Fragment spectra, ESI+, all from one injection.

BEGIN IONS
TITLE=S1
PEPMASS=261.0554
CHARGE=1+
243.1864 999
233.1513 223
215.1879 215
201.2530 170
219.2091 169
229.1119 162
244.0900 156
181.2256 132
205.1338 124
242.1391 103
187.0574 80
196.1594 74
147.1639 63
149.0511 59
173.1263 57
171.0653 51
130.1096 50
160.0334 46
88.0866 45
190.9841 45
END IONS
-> Ion formula probably C10H8F2N4NaO+. This ion alone may not settle the call. Much of the strong signal is not assigned to this ion. Eluted at 3.7 min.

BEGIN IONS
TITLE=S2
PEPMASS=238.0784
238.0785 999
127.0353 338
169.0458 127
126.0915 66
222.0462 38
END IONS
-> Tentatively Fc1ccc(C2(Cn3cncn3)CO2)c(F)c1 or a related isomer (C11H9F2N3O, [M+H]+). (p = 0.51). Eluted at 3.6 min.
Peak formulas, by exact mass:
238.0785 precursor
222.0462 C10H6F2N3O+
169.0458 C9H7F2O+
127.0353 C7H5F2+
Candidates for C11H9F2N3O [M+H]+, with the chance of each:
Fc1ccc(C2(Cn3cncn3)CO2)c(F)c1, p=0.25
not listed, p=0.75

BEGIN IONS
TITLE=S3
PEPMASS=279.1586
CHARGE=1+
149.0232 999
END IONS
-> Ion C16H23O4+, likely [M+H]+ of C16H22O4; structure open. Likely class: Benzene and substituted derivatives. (p = 0.86). Eluted at 3.7 min.
Peak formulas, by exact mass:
149.0232 C8H5O3+
Candidates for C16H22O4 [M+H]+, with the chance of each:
Dibutyl phthalate, CCCCOC(=O)c1ccccc1C(=O)OCCCC, p=0.30
MEHP, CCCCC(CC)COC(=O)c1ccccc1C(=O)O, p=0.11
Diisobutyl phthalate, CC(C)COC(=O)c1ccccc1C(=O)OCC(C)C, p=0.10
Octyl hydrogen phthalate, CCCCCCCCOC(=O)c1ccccc1C(=O)O, p=0.06
not listed, p=0.43

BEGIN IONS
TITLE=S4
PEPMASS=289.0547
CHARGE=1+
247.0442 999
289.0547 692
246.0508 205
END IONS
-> [M+H]+ of C12H11ClF2N2O2; best candidate, uncertain: Flupyradifurone, O=C1C=C(N(Cc2ccc(Cl)nc2)CC(F)F)CO1. A better scan would help confirm this. (p = 0.59). Eluted at 3.3 min.
Peak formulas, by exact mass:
289.0547 precursor
247.0442 C10H10ClF2N2O+
Candidates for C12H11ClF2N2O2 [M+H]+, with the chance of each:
Flupyradifurone, O=C1C=C(N(Cc2ccc(Cl)nc2)CC(F)F)CO1, p=0.59
not listed, p=0.41

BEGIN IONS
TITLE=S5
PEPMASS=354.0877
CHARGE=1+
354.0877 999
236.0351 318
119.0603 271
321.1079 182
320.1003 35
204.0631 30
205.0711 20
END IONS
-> [M+H]+ of C16H14F3N3OS, probably Cc1c(OCC(F)(F)F)ccnc1CSc1nc2ccccc2[nH]1. Likely class: Benzimidazoles. (p = 0.81). Eluted at 3.7 min.
Peak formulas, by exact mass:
354.0877 precursor
321.1079 C16H14F3N3O+•
320.1003 C16H13F3N3O+
236.0351 C9H9F3NOS+ (*SCc1nccc(OCC(F)(F)F)c1C)
204.0631 C9H9F3NO+ (*Cc1nccc(OCC(F)(F)F)c1C)
119.0603 C7H7N2+ (*c1nc2ccccc2[nH]1)
Candidates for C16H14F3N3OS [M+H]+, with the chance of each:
Cc1c(OCC(F)(F)F)ccnc1CSc1nc2ccccc2[nH]1, p=0.81
not listed, p=0.19

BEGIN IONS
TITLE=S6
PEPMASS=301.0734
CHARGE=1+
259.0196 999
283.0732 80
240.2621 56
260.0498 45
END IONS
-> Ion formula probably C16H14ClN2O2+. A better scan would help confirm this. Much of the strong signal is not assigned to this ion. Eluted at 3.4 min.

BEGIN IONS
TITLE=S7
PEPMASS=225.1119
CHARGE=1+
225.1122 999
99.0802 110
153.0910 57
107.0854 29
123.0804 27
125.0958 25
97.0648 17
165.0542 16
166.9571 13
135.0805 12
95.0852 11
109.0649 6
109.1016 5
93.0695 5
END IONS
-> Ion formula probably C12H17O4+. A better scan would help confirm this. (p = 0.88). Eluted at 3.6 min.
Peak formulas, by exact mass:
225.1122 precursor
165.0542 C9H9O3+
153.0910 C9H13O2+
135.0805 C9H11O+
125.0958 C8H13O+
123.0804 C8H11O+
109.1016 C8H13+
109.0649 C7H9O+
107.0854 C8H11+
99.0802 C6H11O+
97.0648 C6H9O+
95.0852 C7H11+
93.0695 C7H9+

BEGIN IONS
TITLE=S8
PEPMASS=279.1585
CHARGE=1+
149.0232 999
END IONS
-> Tentatively Dibutyl phthalate, CCCCOC(=O)c1ccccc1C(=O)OCCCC or a related isomer (C16H22O4, [M+H]+). Likely class: Benzene and substituted derivatives. (p = 0.50). Eluted at 3.4 min.
Peak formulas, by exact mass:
149.0232 C8H5O3+
Candidates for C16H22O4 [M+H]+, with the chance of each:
Dibutyl phthalate, CCCCOC(=O)c1ccccc1C(=O)OCCCC, p=0.50
Diisobutyl phthalate, CC(C)COC(=O)c1ccccc1C(=O)OCC(C)C, p=0.07
MEHP, CCCCC(CC)COC(=O)c1ccccc1C(=O)O, p=0.05
not listed, p=0.38

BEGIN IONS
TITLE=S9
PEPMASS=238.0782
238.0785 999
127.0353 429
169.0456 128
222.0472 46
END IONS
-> Tentatively Fc1ccc(C2(Cn3cncn3)CO2)c(F)c1 or a related isomer (C11H9F2N3O, [M+H]+). (p = 0.52). Eluted at 3.4 min.
Peak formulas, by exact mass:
238.0785 precursor
222.0472 C10H6F2N3O+
169.0456 C9H7F2O+
127.0353 C7H5F2+
Candidates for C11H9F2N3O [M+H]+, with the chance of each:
Fc1ccc(C2(Cn3cncn3)CO2)c(F)c1, p=0.25
not listed, p=0.75

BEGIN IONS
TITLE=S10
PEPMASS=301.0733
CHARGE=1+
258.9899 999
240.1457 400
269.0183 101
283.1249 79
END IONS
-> Ion formula probably C16H14ClN2O2+. A better scan would help confirm this. Much of the strong signal is not assigned to this ion. Eluted at 3.6 min.

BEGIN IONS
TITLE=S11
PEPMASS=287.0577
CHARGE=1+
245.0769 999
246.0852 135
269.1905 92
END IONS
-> Ion formula probably C15H12ClN2O2+. A better scan would help confirm this. Much of the strong signal is not assigned to this ion. Eluted at 3.4 min.

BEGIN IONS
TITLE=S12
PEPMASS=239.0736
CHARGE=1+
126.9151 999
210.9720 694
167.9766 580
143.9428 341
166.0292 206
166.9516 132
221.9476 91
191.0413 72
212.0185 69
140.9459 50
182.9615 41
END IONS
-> Ion formula probably C10H9F2N4O+. Much of the strong signal is not assigned to this ion. Eluted at 3.5 min.

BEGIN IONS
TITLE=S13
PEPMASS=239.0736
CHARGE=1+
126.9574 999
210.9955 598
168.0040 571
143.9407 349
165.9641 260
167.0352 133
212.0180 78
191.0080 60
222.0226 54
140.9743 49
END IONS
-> Composition C10H9F2N4O+; not identified further. A better scan would help confirm this. Much of the strong signal is not assigned to this ion. Eluted at 3.8 min.

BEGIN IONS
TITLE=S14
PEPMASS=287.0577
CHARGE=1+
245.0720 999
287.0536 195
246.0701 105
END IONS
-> Composition C15H12ClN2O2+; not identified further. A better scan would help confirm this. Much of the strong signal is not assigned to this ion. Eluted at 3.3 min.

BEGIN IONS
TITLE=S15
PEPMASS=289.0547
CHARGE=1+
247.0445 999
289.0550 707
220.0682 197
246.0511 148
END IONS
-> Formula candidates: C11H13O9+ (score 0.50, explains 53%). Top candidate: [M+H]+ of C11H12O9. Mass differences fit C2H2O to 247.0445. Eluted at 3.4 min.

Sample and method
Organism: Homo sapiens
Instrument: LTQ Velos ETD
Run details: method: lipidomics LC-MS/MS positive mode; material: cerebrospinal fluid; clinical group: undiagnosed disease patient or family member
Data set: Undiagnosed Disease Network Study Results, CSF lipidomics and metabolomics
Tags: metabolomics, lipidomics, rare disease, undiagnosed diseases, cerebrospinal fluid
